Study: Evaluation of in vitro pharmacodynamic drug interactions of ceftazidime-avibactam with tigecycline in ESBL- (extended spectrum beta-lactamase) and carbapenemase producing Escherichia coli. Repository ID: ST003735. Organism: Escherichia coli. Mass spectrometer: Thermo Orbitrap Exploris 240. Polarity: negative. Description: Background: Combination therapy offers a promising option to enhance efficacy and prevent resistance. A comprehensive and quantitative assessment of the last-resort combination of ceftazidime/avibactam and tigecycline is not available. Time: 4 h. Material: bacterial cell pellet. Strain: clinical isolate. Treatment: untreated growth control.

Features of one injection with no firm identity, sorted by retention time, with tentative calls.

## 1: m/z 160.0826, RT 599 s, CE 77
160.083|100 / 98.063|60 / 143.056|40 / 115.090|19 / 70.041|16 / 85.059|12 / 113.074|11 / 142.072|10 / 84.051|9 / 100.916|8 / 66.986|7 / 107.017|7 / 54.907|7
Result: Precursor loses NH3 to 143.056, H2O to 142.072.

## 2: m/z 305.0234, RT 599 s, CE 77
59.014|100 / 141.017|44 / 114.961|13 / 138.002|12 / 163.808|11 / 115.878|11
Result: Reads as salt cluster ion (C8H12O8Na3-). This scan alone may not settle the call.

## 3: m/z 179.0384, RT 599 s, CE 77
59.014|100 "C2H3O2-" / 85.030|42 "C4H5O2- (C2H6O2S lost)" / 164.177|36 / 126.936|36 / 169.019|36
Result: C6H11O4S-; most likely C6H12O4S as [M-H]-. No structure assigned. The spectrum may be mixed.
Structure candidates for C6H12O4S [M-H]-, most likely first: 6% 6-methylsulfanyloxane-2,3,4-triol, CSC1CC(O)C(O)C(O)O1; 4% 2,4,5,6-tetrahydroxyhexane-3-thione, CC(O)C(=S)C(O)C(O)CO; 90% other

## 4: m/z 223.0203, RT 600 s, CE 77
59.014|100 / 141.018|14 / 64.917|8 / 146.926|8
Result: Reads as salt cluster ion (C6H9O6Na2-). This scan alone may not settle the call.

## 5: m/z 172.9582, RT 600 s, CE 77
154.948|100 "C2H3O4S2- (H2O lost)" / 76.970|31 "CHO2S- (CH4O3S lost)" / 108.885|8 / 41.034|7
Result: Best ion formula, uncertain: C2H5O5S2-.

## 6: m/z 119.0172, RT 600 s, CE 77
119.017|100 "precursor" / 76.970|61 "CHO2S- (C3H6 lost)" / 59.968|16 / 60.975|15 "CHOS- (C3H6O lost)" / 101.007|7 "C4H5OS- (H2O lost)"
Result: Best ion formula, uncertain: C4H7O2S-. Class: Sulfonyls.

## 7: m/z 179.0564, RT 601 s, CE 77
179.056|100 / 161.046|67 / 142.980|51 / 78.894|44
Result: C6H11O6-; most likely C6H12O6 as [M-H]-. No structure assigned.

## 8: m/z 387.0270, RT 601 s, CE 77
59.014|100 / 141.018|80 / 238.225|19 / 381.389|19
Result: Reads as salt cluster ion (C10H15O10Na4-). This scan alone may not settle the call.
